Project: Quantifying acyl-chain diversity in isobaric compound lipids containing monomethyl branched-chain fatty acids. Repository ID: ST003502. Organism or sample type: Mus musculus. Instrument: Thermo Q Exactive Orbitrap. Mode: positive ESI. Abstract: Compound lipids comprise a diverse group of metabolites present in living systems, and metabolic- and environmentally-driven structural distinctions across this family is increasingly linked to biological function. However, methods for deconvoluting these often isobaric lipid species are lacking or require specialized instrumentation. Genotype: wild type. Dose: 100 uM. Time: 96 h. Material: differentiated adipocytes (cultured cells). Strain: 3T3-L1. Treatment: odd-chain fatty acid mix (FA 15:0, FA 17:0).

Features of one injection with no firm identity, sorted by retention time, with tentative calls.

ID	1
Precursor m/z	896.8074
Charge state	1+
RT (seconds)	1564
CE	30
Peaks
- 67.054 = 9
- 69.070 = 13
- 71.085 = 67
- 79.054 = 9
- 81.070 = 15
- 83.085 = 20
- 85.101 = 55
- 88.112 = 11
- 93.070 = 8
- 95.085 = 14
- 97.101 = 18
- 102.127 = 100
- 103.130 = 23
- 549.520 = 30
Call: Tentative composition C58H106NO5+. This ion alone may not settle the call.
Annotated peaks: 102.127 C6H16N+; 97.101 C7H13+; 95.085 C7H11+; 93.070 C7H9+; 88.112 C5H14N+; 85.101 C6H13+; 83.085 C6H11+; 81.070 C6H9+; 79.054 C6H7+; 71.085 C5H11+; 69.070 C5H9+; 67.054 C5H7+

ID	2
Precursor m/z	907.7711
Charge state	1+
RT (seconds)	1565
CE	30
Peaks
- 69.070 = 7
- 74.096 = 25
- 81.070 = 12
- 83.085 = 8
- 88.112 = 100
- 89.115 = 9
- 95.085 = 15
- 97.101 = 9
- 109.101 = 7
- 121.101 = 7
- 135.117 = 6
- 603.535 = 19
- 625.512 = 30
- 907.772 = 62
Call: Composition C57H104NaO6+; not identified further.

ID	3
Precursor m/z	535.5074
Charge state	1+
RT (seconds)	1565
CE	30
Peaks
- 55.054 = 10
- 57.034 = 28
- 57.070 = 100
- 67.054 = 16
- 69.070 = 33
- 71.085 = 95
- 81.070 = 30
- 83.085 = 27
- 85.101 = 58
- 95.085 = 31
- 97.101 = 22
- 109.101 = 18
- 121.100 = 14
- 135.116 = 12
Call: Tentative formulas, best first: C35H67O3+ (94% of fragment height). Assuming C35H67O3+: main product ions: 135.116 C10H15+, 121.100 C9H13+, 109.101 C8H13+, 97.101 C7H13+, 95.085 C7H11+, 85.101 C6H13+, 83.085 C6H11+, 81.070 C6H9+, 71.085 C5H11+, 69.070 C5H9+, 67.054 C5H7+, 57.070 C4H9+, 57.034 C3H5O+, 55.054 C4H7+. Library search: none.

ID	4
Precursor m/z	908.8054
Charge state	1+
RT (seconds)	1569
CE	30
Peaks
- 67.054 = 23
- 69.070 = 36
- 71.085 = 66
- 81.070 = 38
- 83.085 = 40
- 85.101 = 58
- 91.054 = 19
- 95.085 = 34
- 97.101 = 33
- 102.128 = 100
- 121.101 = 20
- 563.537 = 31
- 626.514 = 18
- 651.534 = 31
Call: Composition C59H106NO5+; not identified further. Class: Glycerolipids. This scan alone may not settle the call.
Annotated peaks: 651.534 C43H71O4+; 626.514 C40H68NO4+; 563.537 C37H71O3+; 121.101 C9H13+; 97.101 C7H13+; 95.085 C7H11+; 91.054 C7H7+; 85.101 C6H13+; 83.085 C6H11+; 81.070 C6H9+; 71.085 C5H11+; 69.070 C5H9+; 67.054 C5H7+

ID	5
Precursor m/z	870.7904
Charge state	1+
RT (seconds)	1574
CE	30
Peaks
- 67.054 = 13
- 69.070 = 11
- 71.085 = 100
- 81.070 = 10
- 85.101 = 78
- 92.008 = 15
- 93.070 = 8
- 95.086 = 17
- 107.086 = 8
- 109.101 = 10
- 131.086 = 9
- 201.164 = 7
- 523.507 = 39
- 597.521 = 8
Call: Tentative composition C56H104NO5+. This ion alone may not settle the call.
Annotated peaks: 597.521 C40H69O3+; 523.507 C34H67O3+; 131.086 C10H11+; 109.101 C8H13+; 107.086 C8H11+; 95.086 C7H11+; 93.070 C7H9+; 85.101 C6H13+; 81.070 C6H9+; 71.085 C5H11+; 69.070 C5H9+; 67.054 C5H7+

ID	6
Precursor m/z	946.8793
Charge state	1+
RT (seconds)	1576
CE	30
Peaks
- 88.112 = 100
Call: Tentative composition C60H116NO6+. This scan alone may not settle the call.

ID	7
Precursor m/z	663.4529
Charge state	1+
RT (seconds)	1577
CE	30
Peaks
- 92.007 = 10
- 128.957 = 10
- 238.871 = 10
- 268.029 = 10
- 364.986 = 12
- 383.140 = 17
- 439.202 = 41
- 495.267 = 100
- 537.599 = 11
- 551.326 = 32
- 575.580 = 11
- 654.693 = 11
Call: Composition C42H64O4P+; not identified further.

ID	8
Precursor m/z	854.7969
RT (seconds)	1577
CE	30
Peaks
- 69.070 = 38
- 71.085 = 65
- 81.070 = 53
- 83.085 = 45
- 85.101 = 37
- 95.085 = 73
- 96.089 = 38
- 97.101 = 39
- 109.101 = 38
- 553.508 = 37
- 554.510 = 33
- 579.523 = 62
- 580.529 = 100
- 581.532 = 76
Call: By mass alone: 109.101 C8H13+, 97.101 C7H13+, 95.085 C7H11+, 85.101 C6H13+, 83.085 C6H11+, 81.070 C6H9+, 71.085 C5H11+, 69.070 C5H9+. No formula scored well. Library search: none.

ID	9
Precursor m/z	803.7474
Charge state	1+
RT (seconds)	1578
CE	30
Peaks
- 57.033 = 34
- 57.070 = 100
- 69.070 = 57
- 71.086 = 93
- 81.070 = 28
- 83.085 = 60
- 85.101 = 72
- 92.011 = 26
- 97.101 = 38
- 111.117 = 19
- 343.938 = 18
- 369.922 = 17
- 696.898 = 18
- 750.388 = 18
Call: By mass alone: 111.117 C8H15+, 97.101 C7H13+, 85.101 C6H13+, 83.085 C6H11+, 81.070 C6H9+, 71.086 C5H11+, 69.070 C5H9+, 57.070 C4H9+, 57.033 C3H5O+. No formula scored well. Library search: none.

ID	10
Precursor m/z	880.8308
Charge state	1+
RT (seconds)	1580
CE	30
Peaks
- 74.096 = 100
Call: Composition C55H110NO6+; not identified further. Class: Glycerolipids. This scan alone may not settle the call.

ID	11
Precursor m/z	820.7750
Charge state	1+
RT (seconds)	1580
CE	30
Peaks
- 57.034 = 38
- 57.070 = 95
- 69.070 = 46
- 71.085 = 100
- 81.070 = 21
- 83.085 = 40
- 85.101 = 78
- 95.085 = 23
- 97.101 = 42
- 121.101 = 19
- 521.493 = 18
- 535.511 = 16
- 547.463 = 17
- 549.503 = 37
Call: Tentative composition C52H102NO5+.
Annotated peaks: 521.493 C34H65O3+; 121.101 C9H13+; 97.101 C7H13+; 95.085 C7H11+; 85.101 C6H13+; 83.085 C6H11+; 81.070 C6H9+; 71.085 C5H11+; 69.070 C5H9+; 57.070 C4H9+; 57.034 C3H5O+

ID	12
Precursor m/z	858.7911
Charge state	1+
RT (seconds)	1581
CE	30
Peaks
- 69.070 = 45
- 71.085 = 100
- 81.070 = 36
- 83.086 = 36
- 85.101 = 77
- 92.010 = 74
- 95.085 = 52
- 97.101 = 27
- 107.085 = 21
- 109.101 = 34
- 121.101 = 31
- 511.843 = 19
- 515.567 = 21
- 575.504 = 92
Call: Tentative composition C55H104NO5+.
Annotated peaks: 575.504 C37H67O4+; 121.101 C9H13+; 109.101 C8H13+; 107.085 C8H11+; 97.101 C7H13+; 95.085 C7H11+; 85.101 C6H13+; 83.086 C6H11+; 81.070 C6H9+; 71.085 C5H11+; 69.070 C5H9+

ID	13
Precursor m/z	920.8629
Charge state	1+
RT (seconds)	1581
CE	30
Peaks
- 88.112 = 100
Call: Composition C58H114NO6+; not identified further. This scan alone may not settle the call.

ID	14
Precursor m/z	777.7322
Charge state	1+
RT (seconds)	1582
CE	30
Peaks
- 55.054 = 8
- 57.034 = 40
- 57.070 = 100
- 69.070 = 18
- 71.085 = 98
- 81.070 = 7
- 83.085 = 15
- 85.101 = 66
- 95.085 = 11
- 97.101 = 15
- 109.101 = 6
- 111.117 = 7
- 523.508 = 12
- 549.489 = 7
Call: Tentative composition C50H97O5+. This ion alone may not settle the call.
Annotated peaks: 523.508 C34H67O3+; 111.117 C8H15+; 109.101 C8H13+; 97.101 C7H13+; 95.085 C7H11+; 85.101 C6H13+; 83.085 C6H11+; 81.070 C6H9+; 71.085 C5H11+; 69.070 C5H9+; 57.070 C4H9+; 57.034 C3H5O+; 55.054 C4H7+

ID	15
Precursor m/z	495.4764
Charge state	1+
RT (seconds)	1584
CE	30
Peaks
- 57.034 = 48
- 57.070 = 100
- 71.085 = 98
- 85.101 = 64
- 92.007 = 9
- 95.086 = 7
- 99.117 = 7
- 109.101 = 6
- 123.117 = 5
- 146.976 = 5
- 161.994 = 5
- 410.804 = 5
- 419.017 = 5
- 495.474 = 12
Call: Tentative formulas, best first: C32H63O3+ (60% of fragment height). If right, neutral C32H62O3, [M+H]+. Assuming C32H63O3+: assigned ions: 123.117 C9H15+, 109.101 C8H13+, 99.117 C7H15+, 95.086 C7H11+, 85.101 C6H13+, 71.085 C5H11+, 57.070 C4H9+, 57.034 C3H5O+. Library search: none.

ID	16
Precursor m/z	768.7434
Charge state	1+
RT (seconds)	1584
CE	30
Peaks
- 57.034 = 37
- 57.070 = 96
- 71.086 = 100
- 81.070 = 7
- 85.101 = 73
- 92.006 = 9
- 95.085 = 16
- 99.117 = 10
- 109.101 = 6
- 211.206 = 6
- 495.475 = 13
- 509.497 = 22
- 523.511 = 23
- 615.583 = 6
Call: Tentative composition C48H98NO5+.
Annotated peaks: 495.475 C32H63O3+; 211.206 C14H27O+; 109.101 C8H13+; 99.117 C7H15+; 95.085 C7H11+; 85.101 C6H13+; 81.070 C6H9+; 71.086 C5H11+; 57.070 C4H9+; 57.034 C3H5O+

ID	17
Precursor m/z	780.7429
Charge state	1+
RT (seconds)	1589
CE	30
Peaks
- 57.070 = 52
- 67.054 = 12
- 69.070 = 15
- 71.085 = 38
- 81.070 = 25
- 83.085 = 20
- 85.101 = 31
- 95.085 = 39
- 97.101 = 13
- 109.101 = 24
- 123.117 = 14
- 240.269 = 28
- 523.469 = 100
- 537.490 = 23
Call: Tentative composition C49H98NO5+.
Annotated peaks: 523.469 C33H63O4+; 123.117 C9H15+; 109.101 C8H13+; 97.101 C7H13+; 95.085 C7H11+; 85.101 C6H13+; 83.085 C6H11+; 81.070 C6H9+; 71.085 C5H11+; 69.070 C5H9+; 67.054 C5H7+; 57.070 C4H9+

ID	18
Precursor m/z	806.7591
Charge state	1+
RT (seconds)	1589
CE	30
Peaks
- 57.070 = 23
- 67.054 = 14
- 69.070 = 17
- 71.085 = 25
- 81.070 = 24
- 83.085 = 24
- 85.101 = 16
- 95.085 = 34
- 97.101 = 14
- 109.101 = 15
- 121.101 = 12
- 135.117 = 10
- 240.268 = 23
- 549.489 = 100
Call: Composition C51H100NO5+; not identified further. Class: Glycerolipids.
Annotated peaks: 240.268 C16H34N+; 135.117 C10H15+; 121.101 C9H13+; 109.101 C8H13+; 97.101 C7H13+; 95.085 C7H11+; 85.101 C6H13+; 83.085 C6H11+; 81.070 C6H9+; 71.085 C5H11+; 69.070 C5H9+; 67.054 C5H7+; 57.070 C4H9+

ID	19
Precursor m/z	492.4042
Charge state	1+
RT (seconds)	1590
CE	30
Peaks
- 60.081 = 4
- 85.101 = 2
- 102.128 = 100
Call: Tentative composition C30H54NO4+.

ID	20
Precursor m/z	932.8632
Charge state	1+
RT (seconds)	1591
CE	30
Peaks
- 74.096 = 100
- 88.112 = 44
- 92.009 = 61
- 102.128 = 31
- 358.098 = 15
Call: Tentative composition C59H114NO6+.

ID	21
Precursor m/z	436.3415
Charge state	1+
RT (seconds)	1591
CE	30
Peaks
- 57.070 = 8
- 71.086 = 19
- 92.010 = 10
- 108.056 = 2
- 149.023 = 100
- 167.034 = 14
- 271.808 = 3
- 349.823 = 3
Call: Likely formula C26H42O4 ([M+NH4]+, ion C26H46NO4+). Class: Benzene and substituted derivatives.
Annotated peaks: 167.034 C8H7O4+; 149.023 C8H5O3+; 71.086 C5H11+; 57.070 C4H9+
Chance of each structure for C26H42O4 [M+NH4]+: Dinonyl phthalate, CCCCCCCCCOC(=O)c1ccccc1C(=O)OCCCCCCCCC: 11%; Octyl decyl phthalate, CCCCCCCCCCOC(=O)c1ccccc1C(=O)OCCCCCCCC: 5%; 1-O-heptyl 2-O-undecyl benzene-1,2-dicarboxylate, CCCCCCCCCCCOC(=O)c1ccccc1C(=O)OCCCCCCC: 4%; bis(2-ethylheptyl) benzene-1,2-dicarboxylate, CCCCCC(CC)COC(=O)c1ccccc1C(=O)OCC(CC)CCCCC: 3%; none of these: 77%

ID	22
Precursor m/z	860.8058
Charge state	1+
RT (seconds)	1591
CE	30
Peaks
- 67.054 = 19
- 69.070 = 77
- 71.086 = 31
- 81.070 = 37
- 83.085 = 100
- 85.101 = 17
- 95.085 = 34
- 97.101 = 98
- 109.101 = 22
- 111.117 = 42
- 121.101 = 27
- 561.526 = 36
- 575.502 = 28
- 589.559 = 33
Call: Likely formula C55H102O5 ([M+NH4]+, ion C55H106NO5+).
Annotated peaks: 575.502 C37H67O4+; 121.101 C9H13+; 111.117 C8H15+; 109.101 C8H13+; 97.101 C7H13+; 95.085 C7H11+; 85.101 C6H13+; 83.085 C6H11+; 81.070 C6H9+; 71.086 C5H11+; 69.070 C5H9+; 67.054 C5H7+

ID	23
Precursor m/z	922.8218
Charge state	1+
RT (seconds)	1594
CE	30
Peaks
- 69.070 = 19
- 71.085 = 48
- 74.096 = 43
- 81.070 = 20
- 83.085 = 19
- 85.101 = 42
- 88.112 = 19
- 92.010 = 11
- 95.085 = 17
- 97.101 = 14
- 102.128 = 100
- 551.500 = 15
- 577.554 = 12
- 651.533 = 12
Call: Tentative composition C60H108NO5+. This ion alone may not settle the call.
Annotated peaks: 651.533 C43H71O4+; 577.554 C38H73O3+; 102.128 C6H16N+; 97.101 C7H13+; 95.085 C7H11+; 88.112 C5H14N+; 85.101 C6H13+; 83.085 C6H11+; 81.070 C6H9+; 74.096 C4H12N+; 71.085 C5H11+; 69.070 C5H9+

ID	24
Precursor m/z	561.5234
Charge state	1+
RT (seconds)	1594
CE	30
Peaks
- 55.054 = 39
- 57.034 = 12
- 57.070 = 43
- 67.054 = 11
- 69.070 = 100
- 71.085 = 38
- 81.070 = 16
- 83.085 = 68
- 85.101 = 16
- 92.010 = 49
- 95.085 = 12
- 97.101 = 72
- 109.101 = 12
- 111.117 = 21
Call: Tentative composition C37H69O3+. This ion alone may not settle the call.
Annotated peaks: 111.117 C8H15+; 109.101 C8H13+; 97.101 C7H13+; 95.085 C7H11+; 85.101 C6H13+; 83.085 C6H11+; 81.070 C6H9+; 71.085 C5H11+; 69.070 C5H9+; 67.054 C5H7+; 57.070 C4H9+; 57.034 C3H5O+; 55.054 C4H7+

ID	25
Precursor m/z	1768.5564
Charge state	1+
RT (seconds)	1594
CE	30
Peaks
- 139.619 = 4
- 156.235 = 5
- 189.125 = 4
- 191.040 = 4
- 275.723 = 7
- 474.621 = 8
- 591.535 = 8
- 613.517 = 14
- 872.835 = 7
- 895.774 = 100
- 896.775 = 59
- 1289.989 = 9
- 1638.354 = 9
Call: Tentative composition C112H208NaO12+. This ion alone may not settle the call. Some main peaks are unassigned, so the spectrum may be mixed.

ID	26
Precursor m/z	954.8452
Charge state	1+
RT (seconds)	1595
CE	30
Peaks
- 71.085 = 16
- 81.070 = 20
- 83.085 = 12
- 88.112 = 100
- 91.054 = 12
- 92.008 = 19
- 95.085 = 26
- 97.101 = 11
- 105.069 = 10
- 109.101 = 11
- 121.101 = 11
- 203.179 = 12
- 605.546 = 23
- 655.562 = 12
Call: Composition C61H112NO6+; not identified further. Class: Glycerolipids. This scan alone may not settle the call.
Annotated peaks: 203.179 C15H23+; 121.101 C9H13+; 109.101 C8H13+; 105.069 C8H9+; 97.101 C7H13+; 95.085 C7H11+; 91.054 C7H7+; 83.085 C6H11+; 81.070 C6H9+; 71.085 C5H11+

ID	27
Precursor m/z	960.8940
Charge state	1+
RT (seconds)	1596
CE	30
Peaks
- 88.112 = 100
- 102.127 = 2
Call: Tentative composition C61H118NO6+.

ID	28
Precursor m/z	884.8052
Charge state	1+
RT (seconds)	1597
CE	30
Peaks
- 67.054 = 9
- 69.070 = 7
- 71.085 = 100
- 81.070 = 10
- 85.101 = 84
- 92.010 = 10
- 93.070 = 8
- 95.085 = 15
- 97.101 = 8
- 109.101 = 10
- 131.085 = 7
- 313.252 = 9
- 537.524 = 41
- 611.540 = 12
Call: Tentative composition C57H106NO5+.
Annotated peaks: 611.540 C41H71O3+; 537.524 C35H69O3+; 313.252 C22H33O+; 131.085 C10H11+; 109.101 C8H13+; 97.101 C7H13+; 95.085 C7H11+; 93.070 C7H9+; 85.101 C6H13+; 81.070 C6H9+; 71.085 C5H11+; 69.070 C5H9+; 67.054 C5H7+

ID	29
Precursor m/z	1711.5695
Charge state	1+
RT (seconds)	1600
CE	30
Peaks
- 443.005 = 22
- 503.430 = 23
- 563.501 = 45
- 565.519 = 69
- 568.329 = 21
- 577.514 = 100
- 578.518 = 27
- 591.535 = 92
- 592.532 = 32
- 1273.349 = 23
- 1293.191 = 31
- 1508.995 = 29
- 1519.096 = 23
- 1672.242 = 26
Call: Tentative composition C108H208NO12+. This ion alone may not settle the call. Some main peaks are unassigned, so the spectrum may be mixed.
